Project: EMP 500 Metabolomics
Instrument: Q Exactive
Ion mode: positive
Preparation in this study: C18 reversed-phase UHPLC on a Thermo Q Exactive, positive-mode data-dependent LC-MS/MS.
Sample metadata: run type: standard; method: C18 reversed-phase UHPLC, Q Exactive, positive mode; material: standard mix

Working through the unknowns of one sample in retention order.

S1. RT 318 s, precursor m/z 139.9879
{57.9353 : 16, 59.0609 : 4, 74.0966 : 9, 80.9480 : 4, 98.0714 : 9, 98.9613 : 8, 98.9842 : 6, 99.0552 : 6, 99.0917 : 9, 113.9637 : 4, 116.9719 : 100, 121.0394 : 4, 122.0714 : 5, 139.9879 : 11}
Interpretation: Probably not a sample metabolite as such: nickel adduct ion, NiC4H6N2+.

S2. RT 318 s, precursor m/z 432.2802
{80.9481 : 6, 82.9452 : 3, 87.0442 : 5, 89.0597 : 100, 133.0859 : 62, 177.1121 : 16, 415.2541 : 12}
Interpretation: Likely Nonaethylene glycol, OCCOCCOCCOCCOCCOCCOCCOCCOCCO (C18H38O10, [M+NH4]+). Likely class: Organooxygen compounds.
Chance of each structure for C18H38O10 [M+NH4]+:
- Nonaethylene glycol, OCCOCCOCCOCCOCCOCCOCCOCCOCCO: 0.88
- not listed: 0.12
Peak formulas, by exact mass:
- 415.2541 C18H39O10+ loss of NH3
- 177.1121 C8H17O4+ (*CCOCCOCCOCCO)
- 89.0597 C4H9O2+ (*CCOCCO)
- 87.0442 C4H7O2+

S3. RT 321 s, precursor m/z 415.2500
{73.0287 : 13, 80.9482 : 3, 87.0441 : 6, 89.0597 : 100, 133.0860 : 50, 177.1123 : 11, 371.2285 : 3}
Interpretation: Formula candidates: C22H39O5S+, score 0.69. If right, neutral C22H38O5S, [M+H]+. Assuming C22H39O5S+: assigned ions: 87.0441 C4H7O2+, 73.0287 C3H5O2+. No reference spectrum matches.

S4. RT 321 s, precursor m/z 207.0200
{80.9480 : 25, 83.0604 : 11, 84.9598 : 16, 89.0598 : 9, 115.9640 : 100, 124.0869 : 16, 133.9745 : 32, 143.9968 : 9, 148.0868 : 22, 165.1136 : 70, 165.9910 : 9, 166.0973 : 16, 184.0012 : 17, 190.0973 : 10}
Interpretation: No confident formula. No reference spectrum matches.

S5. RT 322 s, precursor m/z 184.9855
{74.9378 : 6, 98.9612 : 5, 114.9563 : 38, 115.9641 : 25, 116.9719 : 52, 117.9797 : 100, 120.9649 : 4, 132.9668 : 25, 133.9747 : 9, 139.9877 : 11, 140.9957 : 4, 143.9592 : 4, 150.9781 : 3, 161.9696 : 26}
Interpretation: Reads as inorganic or metal-containing ion.

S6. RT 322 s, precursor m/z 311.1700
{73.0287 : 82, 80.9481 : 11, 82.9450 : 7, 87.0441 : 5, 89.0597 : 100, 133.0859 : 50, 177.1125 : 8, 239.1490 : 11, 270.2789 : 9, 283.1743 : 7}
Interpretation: Tentatively O=COCCOCCOCCOCCOCCOCCO (C13H26O8, [M+H]+).
Chance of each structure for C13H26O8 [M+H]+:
- O=COCCOCCOCCOCCOCCOCCO: 0.64
- O=C(O)CCOCCOCCOCCOCCOCCO: 0.04
- not listed: 0.32
Peak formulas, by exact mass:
- 283.1743 C12H27O7+ loss of CO
- 239.1490 C10H23O6+ loss of C3H4O2
- 177.1125 C8H17O4+ loss of C5H10O4
- 89.0597 C4H9O2+
- 87.0441 C4H7O2+
- 73.0287 C3H5O2+

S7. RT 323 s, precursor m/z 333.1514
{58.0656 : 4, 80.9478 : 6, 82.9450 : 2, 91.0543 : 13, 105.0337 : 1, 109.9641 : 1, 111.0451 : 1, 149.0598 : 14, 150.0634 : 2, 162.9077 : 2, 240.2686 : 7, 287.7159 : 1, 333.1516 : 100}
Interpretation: Likely formula C13H26O8 ([M+Na]+, ion C13H26NaO8+). This ion alone may not settle the call.
Peak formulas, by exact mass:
- 333.1516 C13H26NaO8+ (precursor)
- 149.0598 C9H9O2+ loss of C4H17NaO6
- 111.0451 C6H7O2+
- 105.0337 C7H5O+
- 91.0543 C7H7+

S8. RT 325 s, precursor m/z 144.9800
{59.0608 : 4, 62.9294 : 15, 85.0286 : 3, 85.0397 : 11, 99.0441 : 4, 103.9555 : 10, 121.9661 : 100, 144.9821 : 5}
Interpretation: Reads as inorganic or metal-containing ion. This scan alone may not settle the call.

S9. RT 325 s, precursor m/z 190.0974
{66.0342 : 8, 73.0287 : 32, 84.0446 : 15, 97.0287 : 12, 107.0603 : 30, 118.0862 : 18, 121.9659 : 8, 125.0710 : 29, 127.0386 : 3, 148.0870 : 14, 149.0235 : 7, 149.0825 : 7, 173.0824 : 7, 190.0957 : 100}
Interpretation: Precursor loses C2H2O to 148.0870. Low-mass fragments fit 148.0870 C8H10N3+, 107.0603 C6H7N2+, 84.0446 C4H6NO+, 66.0342 C4H4N+. Commonly read as 84.0446 (glutamate or glutamine fragment), though other structures fit. No confident formula. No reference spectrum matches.

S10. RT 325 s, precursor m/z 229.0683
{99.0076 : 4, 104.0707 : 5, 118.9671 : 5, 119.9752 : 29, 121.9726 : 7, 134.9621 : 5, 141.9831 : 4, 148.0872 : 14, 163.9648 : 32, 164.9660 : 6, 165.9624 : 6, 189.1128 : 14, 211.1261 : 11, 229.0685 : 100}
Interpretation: No confident formula. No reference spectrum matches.

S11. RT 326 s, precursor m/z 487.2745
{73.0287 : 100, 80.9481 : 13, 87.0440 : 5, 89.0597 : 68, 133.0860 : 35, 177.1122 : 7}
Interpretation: Ion formula probably C21H43O12+.
Chance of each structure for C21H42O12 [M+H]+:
- O=COCCOCCOCCOCCOCCOCCOCCOCCOCCOCCO (in silico): 0.14
- not listed: 0.86
Peak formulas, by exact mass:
- 177.1122 C8H17O4+
- 89.0597 C4H9O2+
- 87.0440 C4H7O2+
- 73.0287 C3H5O2+

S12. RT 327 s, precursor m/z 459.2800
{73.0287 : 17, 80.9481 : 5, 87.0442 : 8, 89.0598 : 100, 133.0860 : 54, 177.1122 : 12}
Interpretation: Tentatively decaethylene glycol, OCCOCCOCCOCCOCCOCCOCCOCCOCCOCCO (C20H42O11, [M+H]+). Likely class: Organooxygen compounds.
Chance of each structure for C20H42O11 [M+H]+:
- decaethylene glycol, OCCOCCOCCOCCOCCOCCOCCOCCOCCOCCO: 0.67
- not listed: 0.33
Peak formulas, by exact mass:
- 177.1122 C8H17O4+
- 89.0598 C4H9O2+
- 87.0442 C4H7O2+
- 73.0287 C3H5O2+

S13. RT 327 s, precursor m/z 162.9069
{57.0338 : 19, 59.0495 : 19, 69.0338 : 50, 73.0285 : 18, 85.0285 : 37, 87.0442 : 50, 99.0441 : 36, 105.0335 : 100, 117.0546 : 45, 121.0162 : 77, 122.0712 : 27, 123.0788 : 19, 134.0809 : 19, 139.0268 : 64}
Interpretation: No confident formula. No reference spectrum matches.

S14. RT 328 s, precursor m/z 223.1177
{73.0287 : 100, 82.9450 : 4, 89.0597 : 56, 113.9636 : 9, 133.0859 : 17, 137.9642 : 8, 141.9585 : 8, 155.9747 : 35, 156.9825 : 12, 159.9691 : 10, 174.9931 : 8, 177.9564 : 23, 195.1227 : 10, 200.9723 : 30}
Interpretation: Tentatively 2-[2-[2-(2-hydroxyethoxy)ethoxy]ethoxy]ethyl formate, O=COCCOCCOCCOCCO (C9H18O6, [M+H]+).
Chance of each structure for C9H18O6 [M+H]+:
- 2-[2-[2-(2-hydroxyethoxy)ethoxy]ethoxy]ethyl formate, O=COCCOCCOCCOCCO: 0.51
- not listed: 0.49
Peak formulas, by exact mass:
- 195.1227 C8H19O5+ loss of CO
- 89.0597 C4H9O2+ loss of C5H10O4
- 73.0287 C3H5O2+ loss of C6H14O4

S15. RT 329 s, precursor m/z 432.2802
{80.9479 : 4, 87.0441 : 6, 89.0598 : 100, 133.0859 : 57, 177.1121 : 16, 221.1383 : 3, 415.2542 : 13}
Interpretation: Likely Nonaethylene glycol, OCCOCCOCCOCCOCCOCCOCCOCCOCCO (C18H38O10, [M+NH4]+). Likely class: Organooxygen compounds.
Chance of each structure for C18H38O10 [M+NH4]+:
- Nonaethylene glycol, OCCOCCOCCOCCOCCOCCOCCOCCOCCO: 0.88
- not listed: 0.12
Peak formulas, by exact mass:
- 415.2542 C18H39O10+ loss of NH3
- 177.1121 C8H17O4+ (*CCOCCOCCOCCO)
- 89.0598 C4H9O2+ (*CCOCCO)
- 87.0441 C4H7O2+

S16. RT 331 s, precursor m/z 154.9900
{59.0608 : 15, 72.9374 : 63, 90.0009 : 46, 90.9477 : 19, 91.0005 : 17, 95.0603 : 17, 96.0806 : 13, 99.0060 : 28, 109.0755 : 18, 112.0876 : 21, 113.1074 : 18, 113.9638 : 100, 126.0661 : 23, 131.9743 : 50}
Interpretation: Probably not a sample metabolite as such: iron adduct ion, FeC4H7N2O+.

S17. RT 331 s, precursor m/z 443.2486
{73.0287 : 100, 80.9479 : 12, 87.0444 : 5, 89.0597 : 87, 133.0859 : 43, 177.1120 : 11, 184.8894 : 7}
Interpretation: Likely formula C19H38O11 ([M+H]+, ion C19H39O11+).
Chance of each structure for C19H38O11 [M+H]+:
- O=COCCOCCOCCOCCOCCOCCOCCOCCOCCO (in silico): 0.17
- O=C(O)CCOCCOCCOCCOCCOCCOCCOCCOCCO: 0.05
- not listed: 0.78
Peak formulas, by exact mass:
- 177.1120 C8H17O4+
- 89.0597 C4H9O2+
- 87.0444 C4H7O2+
- 73.0287 C3H5O2+

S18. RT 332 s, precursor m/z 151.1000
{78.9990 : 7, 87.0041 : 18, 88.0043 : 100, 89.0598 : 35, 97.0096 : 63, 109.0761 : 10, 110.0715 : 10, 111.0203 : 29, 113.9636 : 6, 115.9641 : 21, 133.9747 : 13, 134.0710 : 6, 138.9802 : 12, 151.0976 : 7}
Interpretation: Low-mass fragments fit 110.0715 C5H8N3+. No confident formula. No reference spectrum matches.

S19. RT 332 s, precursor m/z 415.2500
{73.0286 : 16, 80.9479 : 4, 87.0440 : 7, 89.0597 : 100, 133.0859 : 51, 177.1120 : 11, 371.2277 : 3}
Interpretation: Low-mass fragments fit 89.0597 C4H9O2+, 87.0440 C4H7O2+, 73.0286 C3H5O2+. Commonly read as 89.0597 (polyethylene glycol unit), though other structures fit. Formula candidates: C22H39O5S+, score 0.22. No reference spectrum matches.

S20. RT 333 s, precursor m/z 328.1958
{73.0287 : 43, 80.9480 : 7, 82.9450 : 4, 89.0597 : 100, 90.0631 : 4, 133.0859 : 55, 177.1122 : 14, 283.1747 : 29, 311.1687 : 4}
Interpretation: Likely O=COCCOCCOCCOCCOCCOCCO (C13H26O8, [M+NH4]+). Likely class: Carboxylic acids and derivatives.
Chance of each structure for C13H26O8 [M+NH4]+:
- O=COCCOCCOCCOCCOCCOCCO: 0.75
- not listed: 0.25
Peak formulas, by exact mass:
- 283.1747 C12H27O7+ loss of CH3NO
- 177.1122 C8H17O4+ (*CCOCCOCCOCCO)
- 89.0597 C4H9O2+ (*CCOCCO)
- 73.0287 C3H5O2+

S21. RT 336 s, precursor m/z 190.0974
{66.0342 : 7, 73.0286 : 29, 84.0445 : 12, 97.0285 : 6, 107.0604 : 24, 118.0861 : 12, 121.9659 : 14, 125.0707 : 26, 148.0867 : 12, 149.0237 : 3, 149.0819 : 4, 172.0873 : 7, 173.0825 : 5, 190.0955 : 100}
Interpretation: Precursor loses H2O to 172.0873, C2H2O to 148.0867. Low-mass fragments fit 148.0867 C8H10N3+, 107.0604 C6H7N2+, 84.0445 C4H6NO+, 66.0342 C4H4N+. Commonly read as 84.0445 (glutamate or glutamine fragment), though other structures fit. No confident formula. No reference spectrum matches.

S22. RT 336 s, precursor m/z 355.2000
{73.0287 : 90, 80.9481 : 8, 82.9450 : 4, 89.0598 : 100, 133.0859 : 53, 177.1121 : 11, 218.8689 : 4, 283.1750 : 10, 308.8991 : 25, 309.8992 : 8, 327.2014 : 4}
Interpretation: Low-mass fragments fit 89.0598 C4H9O2+, 73.0287 C3H5O2+. Commonly read as 89.0598 (polyethylene glycol unit), though other structures fit. No confident formula. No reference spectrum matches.

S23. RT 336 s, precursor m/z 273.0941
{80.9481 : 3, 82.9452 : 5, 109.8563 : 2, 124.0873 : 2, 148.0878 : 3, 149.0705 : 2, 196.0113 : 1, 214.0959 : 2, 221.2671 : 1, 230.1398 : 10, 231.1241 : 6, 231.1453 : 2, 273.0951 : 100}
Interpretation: Ion formula probably C10H18NaO7+. This ion alone may not settle the call.

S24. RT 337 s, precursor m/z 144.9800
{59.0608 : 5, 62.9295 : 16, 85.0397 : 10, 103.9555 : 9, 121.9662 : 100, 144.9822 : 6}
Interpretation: Reads as inorganic or metal-containing ion. This scan alone may not settle the call.

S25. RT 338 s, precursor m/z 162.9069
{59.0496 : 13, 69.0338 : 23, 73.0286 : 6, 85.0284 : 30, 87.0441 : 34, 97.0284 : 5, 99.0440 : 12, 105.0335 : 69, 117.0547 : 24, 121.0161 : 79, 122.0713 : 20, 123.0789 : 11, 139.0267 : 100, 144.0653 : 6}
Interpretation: No confident formula. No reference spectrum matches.

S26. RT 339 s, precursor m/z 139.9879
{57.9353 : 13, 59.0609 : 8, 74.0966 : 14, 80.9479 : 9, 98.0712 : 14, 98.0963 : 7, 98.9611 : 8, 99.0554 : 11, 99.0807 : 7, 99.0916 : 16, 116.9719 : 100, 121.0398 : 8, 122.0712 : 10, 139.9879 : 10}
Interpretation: Probably not a sample metabolite as such: nickel adduct ion, NiC4H6N2+.

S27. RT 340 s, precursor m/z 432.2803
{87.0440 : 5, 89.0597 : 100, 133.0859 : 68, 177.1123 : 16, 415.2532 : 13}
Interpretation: Likely Nonaethylene glycol, OCCOCCOCCOCCOCCOCCOCCOCCOCCO (C18H38O10, [M+NH4]+). Likely class: Organooxygen compounds.
Chance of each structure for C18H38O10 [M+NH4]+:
- Nonaethylene glycol, OCCOCCOCCOCCOCCOCCOCCOCCOCCO: 0.88
- not listed: 0.12
Peak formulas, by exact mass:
- 415.2532 C18H39O10+ loss of NH3
- 177.1123 C8H17O4+ (*CCOCCOCCOCCO)
- 89.0597 C4H9O2+ (*CCOCCO)
- 87.0440 C4H7O2+

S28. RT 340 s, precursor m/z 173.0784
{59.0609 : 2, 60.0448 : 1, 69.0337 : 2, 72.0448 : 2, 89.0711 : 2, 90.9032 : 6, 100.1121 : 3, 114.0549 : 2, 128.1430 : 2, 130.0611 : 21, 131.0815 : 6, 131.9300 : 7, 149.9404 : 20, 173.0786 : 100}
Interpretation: Ion formula probably C6H14NaO4+. This ion alone may not settle the call.

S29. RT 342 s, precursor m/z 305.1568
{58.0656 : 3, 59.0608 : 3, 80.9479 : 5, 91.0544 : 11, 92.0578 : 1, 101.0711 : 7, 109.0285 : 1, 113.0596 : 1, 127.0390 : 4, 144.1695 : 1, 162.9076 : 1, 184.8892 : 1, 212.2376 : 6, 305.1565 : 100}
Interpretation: The ion is C12H26NaO7+. This ion alone may not settle the call.
